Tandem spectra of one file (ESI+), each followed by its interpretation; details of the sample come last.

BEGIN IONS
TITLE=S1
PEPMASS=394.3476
106.0630 14
133.0859 13
134.0963 204 C9H12N+
135.0974 18
158.9594 10
322.2503 36
323.2589 51 C23H33N+•
324.2655 14
394.3470 999 precursor
END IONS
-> Tentatively DODPA, CC(C)(C)CC(C)(C)c1ccc(Nc2ccc(C(C)(C)CC(C)(C)C)cc2)cc1 (C28H43N, [M+H]+). Likely class: Benzene and substituted derivatives. A better scan would help confirm this. (p = 0.55). It comes off at 658 s.
Candidates for C28H43N [M+H]+, with the chance of each: 55% DODPA, CC(C)(C)CC(C)(C)c1ccc(Nc2ccc(C(C)(C)CC(C)(C)C)cc2)cc1; 13% CCC(C)CC(C)(C)c1ccc(Nc2ccc(C(C)(C)CC(C)(C)C)cc2)cc1; 3% CC(C)CCC(C)(C)c1ccc(Nc2ccc(C(C)(C)CC(C)(C)C)cc2)cc1; 29% something else

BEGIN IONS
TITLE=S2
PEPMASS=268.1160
101.0599 326 C5H9O2+
102.0633 56
163.0935 64
172.0964 499 C8H14NO3+ (C3H5NaO2 lost)
173.1027 126
186.1128 999 C9H16NO3+ (C2H3NaO2 lost)
187.1151 181
194.0801 74 C10H12NO3+ (CH7NaO2 lost)
208.0937 107 C9H15NNaO3+ (C2H4O2 lost)
268.1172 312 precursor
END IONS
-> Ion C11H19NNaO5+, likely [M+Na]+ of C11H19NO5; structure open. Likely class: Carboxylic acids and derivatives. A better scan would help confirm this. (p = 0.88). It comes off at 738 s.
Candidates for C11H19NO5 [M+Na]+, with the chance of each: 9% CCC(=O)OCCN(CCOC(C)=O)C(C)=O (in silico); 8% 2-[formyl(2-propanoyloxyethyl)amino]ethyl propanoate, CCC(=O)OCCN(C=O)CCOC(=O)CC; 83% something else

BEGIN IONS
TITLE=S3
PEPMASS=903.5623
503.2442 340
537.2506 206 C32H33N4O4+
538.2551 462
539.2578 239 C38H35O3+
565.2430 513 C33H33N4O5+
566.2496 253 C35H36NO6+
607.2525 253 C35H35N4O6+
625.2653 477 C35H37N4O7+
626.2697 386 C35H38N4O7+•
903.5601 999 precursor
END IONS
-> Best ion formula, uncertain: C55H75N4O7+. A better scan would help confirm this. (p = 0.76). It comes off at 730 s.
Candidates for C55H74N4O7 [M+H]+, with the chance of each: 16% C=Cc1c(C)c2cc3nc(c4c5nc(cc6[nH]c(cc1[nH]2)c(C)c6CC)C(C)=C5C(=O)OC4(O)C(=O)OC)C(CCC(=O)OCC=C(C)CCCC(C)CCCC(C)CCCC(C)C)C3C; 84% something else

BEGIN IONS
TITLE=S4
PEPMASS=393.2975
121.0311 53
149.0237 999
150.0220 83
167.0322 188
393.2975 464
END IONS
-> Ion C22H42NaO4+, likely [M+Na]+ of C22H42O4; structure open. It comes off at 597 s.

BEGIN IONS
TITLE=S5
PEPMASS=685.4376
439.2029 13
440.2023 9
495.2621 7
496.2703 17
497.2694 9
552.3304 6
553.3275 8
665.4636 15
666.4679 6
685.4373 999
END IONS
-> Likely Tris(2,4-di-tert-butylphenyl)phosphate, CC(C)(C)c1ccc(OP(=O)(Oc2ccc(C(C)(C)C)cc2C(C)(C)C)Oc2ccc(C(C)(C)C)cc2C(C)(C)C)c(C(C)(C)C)c1 (C42H63O4P, [M+Na]+). It comes off at 670 s.

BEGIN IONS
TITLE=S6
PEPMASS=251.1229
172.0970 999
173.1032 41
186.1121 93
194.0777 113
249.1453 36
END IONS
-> Ranked ion formulas (unconfirmed): C9H19N2O6+, score 0.17. It comes off at 658 s.

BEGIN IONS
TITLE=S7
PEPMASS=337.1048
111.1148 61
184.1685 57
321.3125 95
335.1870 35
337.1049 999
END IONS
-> Best ion formula, uncertain: C18H18NaO5+. It comes off at 604 s.

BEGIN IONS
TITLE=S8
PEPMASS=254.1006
158.0823 41
172.0968 999 C8H14NO3+ (C2H3NaO2 lost)
173.1004 212
174.0993 22
174.1380 27
186.1127 44 C9H16NO3+ (CHNaO2 lost)
194.0772 105
195.0800 29
237.1070 23
254.1010 304 precursor
END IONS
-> Best ion formula, uncertain: C10H17NNaO5+. A better scan would help confirm this. (p = 0.72). It comes off at 654 s.
Candidates for C10H17NO5 [M+Na]+, with the chance of each: 25% 2-[acetyl(2-acetyloxyethyl)amino]ethyl acetate, CC(=O)OCCN(CCOC(C)=O)C(C)=O; 5% CC(=O)OC1CN2CCC(O)C2C(O)C1O; 3% (2-acetamido-3-acetyloxy-2-methylpropyl) acetate, CC(=O)NC(C)(COC(C)=O)COC(C)=O; 67% something else

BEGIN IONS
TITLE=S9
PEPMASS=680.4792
439.2031 391 C26H32O4P+
440.2071 122
495.2677 856 C30H40O4P+
496.2702 290
551.3299 251 C34H48O4P+
552.3266 119 C33H47NO4P+
607.3923 145 C38H56O4P+ (C4H11N lost)
663.4516 999 C42H64O4P+ (NH3 lost)
664.4586 472 C42H65O4P+•
665.4572 176
END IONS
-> Likely Tris(2,4-di-tert-butylphenyl)phosphate, CC(C)(C)c1ccc(OP(=O)(Oc2ccc(C(C)(C)C)cc2C(C)(C)C)Oc2ccc(C(C)(C)C)cc2C(C)(C)C)c(C(C)(C)C)c1 (C42H63O4P, [M+NH4]+). Likely class: Organic phosphoric acids and derivatives. (p = 0.78). It comes off at 670 s.
Candidates for C42H63O4P [M+NH4]+, with the chance of each: 78% Tris(2,4-di-tert-butylphenyl)phosphate, CC(C)(C)c1ccc(OP(=O)(Oc2ccc(C(C)(C)C)cc2C(C)(C)C)Oc2ccc(C(C)(C)C)cc2C(C)(C)C)c(C(C)(C)C)c1; 22% something else

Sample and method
Organism: Cyanobacteria
MS platform: maXis
Dataset: Cyanobacteria Plate 32 33 34
